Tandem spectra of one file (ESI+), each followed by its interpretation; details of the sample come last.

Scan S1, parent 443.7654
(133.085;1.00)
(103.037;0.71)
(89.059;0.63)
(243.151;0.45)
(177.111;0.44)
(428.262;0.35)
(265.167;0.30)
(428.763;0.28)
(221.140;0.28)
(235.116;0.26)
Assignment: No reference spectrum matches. Formula: undetermined. Low-mass fragments fit 89.059 C4H9O2+. Commonly read as 89.059 (polyethylene glycol unit), though other structures fit. It comes off at 3.3 min.

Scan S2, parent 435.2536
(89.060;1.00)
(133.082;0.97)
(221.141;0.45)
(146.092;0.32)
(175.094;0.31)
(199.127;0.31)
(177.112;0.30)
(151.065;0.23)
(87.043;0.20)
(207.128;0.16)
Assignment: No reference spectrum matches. Formula: undetermined. Low-mass fragments fit 89.060 C4H9O2+, 87.043 C4H7O2+. Commonly read as 89.060 (polyethylene glycol unit), though other structures fit. It comes off at 3.3 min.

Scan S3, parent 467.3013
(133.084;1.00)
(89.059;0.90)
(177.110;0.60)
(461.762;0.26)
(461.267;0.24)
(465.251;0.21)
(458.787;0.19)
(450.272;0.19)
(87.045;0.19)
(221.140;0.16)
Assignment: Tentative composition C26H43O7+. A better scan would help confirm this. Some main peaks are unassigned, so the spectrum may be mixed. It comes off at 3.3 min.

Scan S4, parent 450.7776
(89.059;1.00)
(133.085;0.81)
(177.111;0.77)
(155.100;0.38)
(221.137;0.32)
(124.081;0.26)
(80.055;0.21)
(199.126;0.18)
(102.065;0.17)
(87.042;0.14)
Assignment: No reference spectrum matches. Formula: undetermined. Low-mass fragments fit 102.065 C3H8N3O+, 89.059 C4H9O2+. Commonly read as 89.059 (polyethylene glycol unit), though other structures fit. It comes off at 3.3 min.

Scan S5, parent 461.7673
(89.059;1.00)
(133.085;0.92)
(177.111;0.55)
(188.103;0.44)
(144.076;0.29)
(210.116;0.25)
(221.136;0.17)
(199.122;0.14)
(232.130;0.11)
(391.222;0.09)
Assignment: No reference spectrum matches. Formula: undetermined. Low-mass fragments fit 144.076 C5H10N3O2+, 89.059 C4H9O2+. Commonly read as 89.059 (polyethylene glycol unit), though other structures fit. It comes off at 3.3 min.

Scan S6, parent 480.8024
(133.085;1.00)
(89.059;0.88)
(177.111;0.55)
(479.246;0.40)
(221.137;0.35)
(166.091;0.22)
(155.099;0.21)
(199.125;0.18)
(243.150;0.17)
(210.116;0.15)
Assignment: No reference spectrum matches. Formula: undetermined. Low-mass fragments fit 89.059 C4H9O2+. Commonly read as 89.059 (polyethylene glycol unit), though other structures fit. It comes off at 3.4 min.

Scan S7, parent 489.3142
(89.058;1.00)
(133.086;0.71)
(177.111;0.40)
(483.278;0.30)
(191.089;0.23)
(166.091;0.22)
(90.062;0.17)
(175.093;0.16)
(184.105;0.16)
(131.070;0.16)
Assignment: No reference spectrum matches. Formula: undetermined. Low-mass fragments fit 133.086 C6H13O3+. Commonly read as 133.086 (polyethylene glycol unit), though other structures fit. It comes off at 3.4 min.

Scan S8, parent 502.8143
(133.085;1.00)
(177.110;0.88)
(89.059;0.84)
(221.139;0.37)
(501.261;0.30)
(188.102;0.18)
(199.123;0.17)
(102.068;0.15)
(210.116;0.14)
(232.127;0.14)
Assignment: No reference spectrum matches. Formula: undetermined. Low-mass fragments fit 89.059 C4H9O2+. Commonly read as 89.059 (polyethylene glycol unit), though other structures fit. It comes off at 3.4 min.

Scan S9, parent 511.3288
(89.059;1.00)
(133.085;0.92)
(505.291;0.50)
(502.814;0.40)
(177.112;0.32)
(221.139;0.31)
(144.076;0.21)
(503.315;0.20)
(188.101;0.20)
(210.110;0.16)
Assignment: Tentative composition C28H47O8+. A better scan would help confirm this. It comes off at 3.4 min.

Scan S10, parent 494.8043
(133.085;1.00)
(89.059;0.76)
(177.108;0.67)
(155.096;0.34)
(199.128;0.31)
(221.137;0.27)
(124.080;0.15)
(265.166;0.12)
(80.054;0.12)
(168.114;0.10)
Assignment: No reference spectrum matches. Formula: undetermined. Low-mass fragments fit 89.059 C4H9O2+. Commonly read as 89.059 (polyethylene glycol unit), though other structures fit. It comes off at 3.4 min.

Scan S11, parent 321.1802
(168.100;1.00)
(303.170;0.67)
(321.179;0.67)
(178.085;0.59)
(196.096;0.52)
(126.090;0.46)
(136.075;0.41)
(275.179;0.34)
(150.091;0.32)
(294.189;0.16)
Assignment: Likely formula C17H24N2O4 ([M+H]+, ion C17H25N2O4+). A better scan would help confirm this. It comes off at 3.4 min.

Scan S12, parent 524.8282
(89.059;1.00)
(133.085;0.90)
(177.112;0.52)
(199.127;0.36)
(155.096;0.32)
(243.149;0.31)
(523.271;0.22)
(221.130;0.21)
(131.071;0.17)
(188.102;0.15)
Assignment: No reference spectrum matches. Formula: undetermined. Low-mass fragments fit 131.071 C6H11O3+, 89.059 C4H9O2+. Commonly read as 89.059 (polyethylene glycol unit), though other structures fit. It comes off at 3.5 min.

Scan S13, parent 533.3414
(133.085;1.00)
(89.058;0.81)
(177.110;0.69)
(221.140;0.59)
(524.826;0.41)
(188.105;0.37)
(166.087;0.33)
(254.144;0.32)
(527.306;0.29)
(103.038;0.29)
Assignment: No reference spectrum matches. Formula: undetermined. Low-mass fragments fit 166.087 C9H12NO2+. It comes off at 3.5 min.

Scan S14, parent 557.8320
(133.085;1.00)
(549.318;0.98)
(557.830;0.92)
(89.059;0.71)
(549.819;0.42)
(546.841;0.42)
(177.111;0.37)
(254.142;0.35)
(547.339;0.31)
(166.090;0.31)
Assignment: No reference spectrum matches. Formula: undetermined. Low-mass fragments fit 89.059 C4H9O2+. Commonly read as 89.059 (polyethylene glycol unit), though other structures fit. It comes off at 3.5 min.

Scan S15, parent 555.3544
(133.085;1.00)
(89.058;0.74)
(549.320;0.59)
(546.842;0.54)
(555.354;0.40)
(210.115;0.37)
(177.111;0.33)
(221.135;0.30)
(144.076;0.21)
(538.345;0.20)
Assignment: Tentative composition C30H51O9+. A better scan would help confirm this. Some main peaks are unassigned, so the spectrum may be mixed. It comes off at 3.5 min.

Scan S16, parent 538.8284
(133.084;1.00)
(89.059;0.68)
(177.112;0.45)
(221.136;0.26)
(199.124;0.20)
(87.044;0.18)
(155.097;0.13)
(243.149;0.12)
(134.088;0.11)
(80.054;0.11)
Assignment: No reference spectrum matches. Formula: undetermined. Low-mass fragments fit 89.059 C4H9O2+, 87.044 C4H7O2+. Commonly read as 89.059 (polyethylene glycol unit), though other structures fit. It comes off at 3.5 min.

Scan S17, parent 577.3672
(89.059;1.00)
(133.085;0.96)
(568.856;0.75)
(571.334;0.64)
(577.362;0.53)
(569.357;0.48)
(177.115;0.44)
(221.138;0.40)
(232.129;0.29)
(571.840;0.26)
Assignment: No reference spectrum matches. Formula: undetermined. Low-mass fragments fit 89.059 C4H9O2+. Commonly read as 89.059 (polyethylene glycol unit), though other structures fit. It comes off at 3.5 min.

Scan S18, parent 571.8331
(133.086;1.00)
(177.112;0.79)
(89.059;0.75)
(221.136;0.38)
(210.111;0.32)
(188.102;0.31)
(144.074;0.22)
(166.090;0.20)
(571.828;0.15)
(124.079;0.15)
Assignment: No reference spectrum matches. Formula: undetermined. Low-mass fragments fit 133.086 C6H13O3+, 89.059 C4H9O2+. Commonly read as 133.086 (polyethylene glycol unit), 89.059 (polyethylene glycol unit), though other structures fit. It comes off at 3.5 min.

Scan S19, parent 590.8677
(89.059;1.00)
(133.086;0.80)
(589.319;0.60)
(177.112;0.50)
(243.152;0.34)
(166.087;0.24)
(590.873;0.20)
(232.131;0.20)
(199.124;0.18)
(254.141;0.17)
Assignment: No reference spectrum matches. Formula: undetermined. Low-mass fragments fit 89.059 C4H9O2+. Commonly read as 89.059 (polyethylene glycol unit), though other structures fit. It comes off at 3.5 min.

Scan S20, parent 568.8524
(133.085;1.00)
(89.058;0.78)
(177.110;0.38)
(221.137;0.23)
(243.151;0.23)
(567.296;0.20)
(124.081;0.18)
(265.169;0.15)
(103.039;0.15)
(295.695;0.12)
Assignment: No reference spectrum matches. Formula: undetermined. Low-mass fragments fit 103.039 C4H7O3+. It comes off at 3.5 min.

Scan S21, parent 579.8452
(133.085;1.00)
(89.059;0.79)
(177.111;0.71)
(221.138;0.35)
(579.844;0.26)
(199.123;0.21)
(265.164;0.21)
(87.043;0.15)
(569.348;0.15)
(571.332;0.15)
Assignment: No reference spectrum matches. Formula: undetermined. Low-mass fragments fit 89.059 C4H9O2+, 87.043 C4H7O2+. Commonly read as 89.059 (polyethylene glycol unit), though other structures fit. It comes off at 3.5 min.

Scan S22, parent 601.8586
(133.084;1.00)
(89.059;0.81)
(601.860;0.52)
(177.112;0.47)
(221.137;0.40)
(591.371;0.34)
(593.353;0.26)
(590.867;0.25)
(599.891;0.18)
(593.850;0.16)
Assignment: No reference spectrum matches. Formula: undetermined. Low-mass fragments fit 89.059 C4H9O2+. Commonly read as 89.059 (polyethylene glycol unit), though other structures fit. It comes off at 3.6 min.

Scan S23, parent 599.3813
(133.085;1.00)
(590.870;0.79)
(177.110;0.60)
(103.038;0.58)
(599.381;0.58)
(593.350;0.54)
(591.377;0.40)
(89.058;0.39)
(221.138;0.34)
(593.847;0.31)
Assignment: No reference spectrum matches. Formula: undetermined. Low-mass fragments fit 103.038 C4H7O3+. It comes off at 3.6 min.

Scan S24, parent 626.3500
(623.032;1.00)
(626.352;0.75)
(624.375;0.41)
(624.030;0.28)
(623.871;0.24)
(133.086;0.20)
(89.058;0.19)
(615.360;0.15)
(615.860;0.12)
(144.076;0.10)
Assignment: Tentative composition C30H53NNaO11+. Another ion of the same compound would help confirm this. Some main peaks are unassigned, so the spectrum may be mixed. It comes off at 3.6 min.

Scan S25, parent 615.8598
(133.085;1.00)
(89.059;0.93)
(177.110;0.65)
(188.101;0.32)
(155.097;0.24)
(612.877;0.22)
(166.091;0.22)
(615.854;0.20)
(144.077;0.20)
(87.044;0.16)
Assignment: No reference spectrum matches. Formula: undetermined. Low-mass fragments fit 89.059 C4H9O2+, 87.044 C4H7O2+. Commonly read as 89.059 (polyethylene glycol unit), though other structures fit. It comes off at 3.6 min.

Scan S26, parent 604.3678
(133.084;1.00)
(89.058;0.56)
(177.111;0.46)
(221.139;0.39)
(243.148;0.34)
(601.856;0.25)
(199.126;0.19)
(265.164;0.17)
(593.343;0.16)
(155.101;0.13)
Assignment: Tentative composition C30H54NO11+. A better scan would help confirm this. It comes off at 3.6 min.

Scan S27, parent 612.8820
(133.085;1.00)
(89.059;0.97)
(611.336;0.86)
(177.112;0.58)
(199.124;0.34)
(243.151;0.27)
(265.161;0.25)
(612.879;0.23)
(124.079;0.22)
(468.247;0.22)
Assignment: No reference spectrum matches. Formula: undetermined. Low-mass fragments fit 89.059 C4H9O2+. Commonly read as 89.059 (polyethylene glycol unit), though other structures fit. It comes off at 3.6 min.

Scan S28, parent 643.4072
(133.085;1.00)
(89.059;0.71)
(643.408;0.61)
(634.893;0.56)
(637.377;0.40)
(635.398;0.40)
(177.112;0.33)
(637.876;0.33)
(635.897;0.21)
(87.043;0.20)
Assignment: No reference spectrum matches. Formula: undetermined. Low-mass fragments fit 89.059 C4H9O2+, 87.043 C4H7O2+. Commonly read as 89.059 (polyethylene glycol unit), though other structures fit. It comes off at 3.6 min.

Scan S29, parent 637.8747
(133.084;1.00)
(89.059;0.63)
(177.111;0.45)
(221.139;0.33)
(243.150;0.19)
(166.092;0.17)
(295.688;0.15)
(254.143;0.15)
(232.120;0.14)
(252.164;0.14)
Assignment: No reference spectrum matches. Formula: undetermined. Low-mass fragments fit 89.059 C4H9O2+. Commonly read as 89.059 (polyethylene glycol unit), though other structures fit. It comes off at 3.6 min.

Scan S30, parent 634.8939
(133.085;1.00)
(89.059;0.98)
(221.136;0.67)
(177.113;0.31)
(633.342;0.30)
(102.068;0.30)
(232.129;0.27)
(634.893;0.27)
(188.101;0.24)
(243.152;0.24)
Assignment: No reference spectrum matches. Formula: undetermined. Low-mass fragments fit 89.059 C4H9O2+. Commonly read as 89.059 (polyethylene glycol unit), though other structures fit. It comes off at 3.6 min.

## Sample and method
Species: Homo sapiens
MS platform: maXis
Preparation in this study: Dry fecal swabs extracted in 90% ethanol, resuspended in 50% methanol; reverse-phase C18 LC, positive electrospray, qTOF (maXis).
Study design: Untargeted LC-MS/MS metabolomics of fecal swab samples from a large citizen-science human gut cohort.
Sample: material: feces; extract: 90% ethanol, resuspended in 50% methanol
Data set: AmericanGut3K dataset
